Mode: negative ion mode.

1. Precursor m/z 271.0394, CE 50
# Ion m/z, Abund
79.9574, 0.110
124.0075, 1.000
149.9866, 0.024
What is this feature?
Best ion formula, uncertain: C10H11N2O5S-. Confidence 0.87.
Assigned peaks: 124.0075 = C2H6NO3S-
Structure candidates for C10H12N2O5S [M-H]-, most likely first: NC(=O)c1ccccc1C(=O)NCCS(=O)(=O)O (in silico) (10%); none of these (90%)

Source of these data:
MS platform: Q Exactive Plus Orbitrap Thermo Scientific
